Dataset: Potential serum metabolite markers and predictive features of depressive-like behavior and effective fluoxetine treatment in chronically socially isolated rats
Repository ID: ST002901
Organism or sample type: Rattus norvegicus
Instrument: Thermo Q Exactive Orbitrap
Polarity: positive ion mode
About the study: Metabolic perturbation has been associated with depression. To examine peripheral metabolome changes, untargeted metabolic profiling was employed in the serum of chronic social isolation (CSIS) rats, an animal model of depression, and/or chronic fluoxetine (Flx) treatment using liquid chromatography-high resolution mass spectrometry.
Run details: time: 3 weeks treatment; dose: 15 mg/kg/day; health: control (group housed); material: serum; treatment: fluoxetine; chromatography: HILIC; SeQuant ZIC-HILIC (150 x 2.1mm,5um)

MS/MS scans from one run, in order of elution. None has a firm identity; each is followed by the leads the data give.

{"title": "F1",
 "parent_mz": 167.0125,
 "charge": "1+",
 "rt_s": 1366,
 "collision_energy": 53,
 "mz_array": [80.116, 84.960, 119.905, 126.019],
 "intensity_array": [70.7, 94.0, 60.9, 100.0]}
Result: Likely inorganic or metal-containing ion. This scan alone may not settle the call.

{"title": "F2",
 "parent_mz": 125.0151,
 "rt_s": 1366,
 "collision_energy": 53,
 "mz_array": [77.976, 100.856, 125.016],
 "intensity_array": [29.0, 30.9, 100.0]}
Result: The ion is C7H6Cl+. This scan alone may not settle the call.

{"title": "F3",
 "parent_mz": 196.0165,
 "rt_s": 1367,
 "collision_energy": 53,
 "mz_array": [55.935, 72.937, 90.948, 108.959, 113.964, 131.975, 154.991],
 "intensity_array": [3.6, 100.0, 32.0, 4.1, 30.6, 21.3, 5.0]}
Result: Likely inorganic or metal-containing ion.

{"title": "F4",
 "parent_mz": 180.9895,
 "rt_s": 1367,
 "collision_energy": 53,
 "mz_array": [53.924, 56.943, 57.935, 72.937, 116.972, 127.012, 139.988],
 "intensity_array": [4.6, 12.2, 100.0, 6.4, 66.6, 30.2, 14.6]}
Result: Likely inorganic or metal-containing ion. The spectrum may be mixed.

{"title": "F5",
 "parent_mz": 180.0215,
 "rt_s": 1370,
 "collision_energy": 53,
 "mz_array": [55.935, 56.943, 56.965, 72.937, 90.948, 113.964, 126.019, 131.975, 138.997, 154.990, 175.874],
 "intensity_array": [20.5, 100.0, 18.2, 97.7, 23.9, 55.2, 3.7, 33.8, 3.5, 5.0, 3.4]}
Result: Likely inorganic or metal-containing ion.

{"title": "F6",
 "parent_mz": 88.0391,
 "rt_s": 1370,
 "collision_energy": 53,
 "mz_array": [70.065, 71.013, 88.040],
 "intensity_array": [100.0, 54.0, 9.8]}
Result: The ion is C3H6NO2+. The spectrum may be mixed.

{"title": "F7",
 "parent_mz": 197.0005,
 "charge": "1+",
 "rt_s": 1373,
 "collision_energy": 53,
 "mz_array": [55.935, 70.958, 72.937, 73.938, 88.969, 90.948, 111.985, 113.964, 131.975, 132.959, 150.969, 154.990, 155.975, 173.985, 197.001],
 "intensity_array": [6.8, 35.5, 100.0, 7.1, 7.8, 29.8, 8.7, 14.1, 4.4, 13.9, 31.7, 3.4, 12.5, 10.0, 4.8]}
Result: Likely inorganic or metal-containing ion.

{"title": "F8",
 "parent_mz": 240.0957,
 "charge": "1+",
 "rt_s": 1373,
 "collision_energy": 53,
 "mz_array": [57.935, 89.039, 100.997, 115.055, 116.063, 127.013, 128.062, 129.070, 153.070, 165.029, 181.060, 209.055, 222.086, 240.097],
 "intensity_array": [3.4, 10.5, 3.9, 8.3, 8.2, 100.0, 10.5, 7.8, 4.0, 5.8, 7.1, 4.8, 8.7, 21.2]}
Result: The ion is C13H17ClNO+. The selected precursor is its M+2 isotope peak.

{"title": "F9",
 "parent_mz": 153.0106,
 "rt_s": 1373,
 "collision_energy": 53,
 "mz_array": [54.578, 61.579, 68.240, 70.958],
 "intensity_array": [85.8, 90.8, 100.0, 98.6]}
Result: Likely inorganic or metal-containing ion. This scan alone may not settle the call.

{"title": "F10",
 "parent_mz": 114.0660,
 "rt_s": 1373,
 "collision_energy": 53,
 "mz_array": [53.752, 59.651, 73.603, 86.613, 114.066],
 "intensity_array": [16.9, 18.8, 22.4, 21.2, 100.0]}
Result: Tentative composition C4H8N3O+. This scan alone may not settle the call. The spectrum may be mixed.

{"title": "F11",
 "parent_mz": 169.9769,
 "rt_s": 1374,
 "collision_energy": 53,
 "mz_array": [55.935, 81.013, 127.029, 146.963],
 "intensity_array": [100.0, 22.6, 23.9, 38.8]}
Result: Likely inorganic or metal-containing ion.

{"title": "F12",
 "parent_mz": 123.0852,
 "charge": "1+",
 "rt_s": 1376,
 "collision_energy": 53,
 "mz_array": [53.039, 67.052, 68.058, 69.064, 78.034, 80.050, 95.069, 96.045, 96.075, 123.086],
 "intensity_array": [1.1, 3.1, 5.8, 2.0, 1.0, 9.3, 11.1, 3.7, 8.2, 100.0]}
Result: Losses from the precursor: HCN to 96.075.

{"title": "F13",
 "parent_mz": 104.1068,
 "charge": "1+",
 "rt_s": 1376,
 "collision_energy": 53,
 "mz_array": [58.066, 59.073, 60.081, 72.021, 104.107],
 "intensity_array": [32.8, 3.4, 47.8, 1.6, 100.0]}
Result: [M]+ of C5H14NO; best candidate, uncertain: Choline, C[N+](C)(C)CCO. Class: Organonitrogen compounds.
Chance of each structure for C5H14NO [M]+: 0.58 Choline, C[N+](C)(C)CCO; 0.42 other
Annotated peaks: 58.066 C3H8N+ (C2H6O lost); 60.081 C3H10N+ (C2H4O lost); 104.107 C5H14NO+ precursor

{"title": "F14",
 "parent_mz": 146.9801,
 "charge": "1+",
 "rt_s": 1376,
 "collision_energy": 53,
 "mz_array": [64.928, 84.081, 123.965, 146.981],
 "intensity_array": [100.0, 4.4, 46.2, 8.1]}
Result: Likely inorganic or metal-containing ion.

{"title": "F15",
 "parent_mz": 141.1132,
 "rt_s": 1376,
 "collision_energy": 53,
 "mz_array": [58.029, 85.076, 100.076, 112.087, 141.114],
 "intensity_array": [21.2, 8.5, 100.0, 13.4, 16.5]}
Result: Tentative composition C6H13N4+. Some main peaks are unassigned, so the spectrum may be mixed.

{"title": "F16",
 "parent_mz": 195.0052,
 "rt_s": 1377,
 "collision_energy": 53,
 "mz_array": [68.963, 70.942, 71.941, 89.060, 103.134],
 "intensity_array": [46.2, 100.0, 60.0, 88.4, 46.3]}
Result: Likely inorganic or metal-containing ion. The spectrum may be mixed.
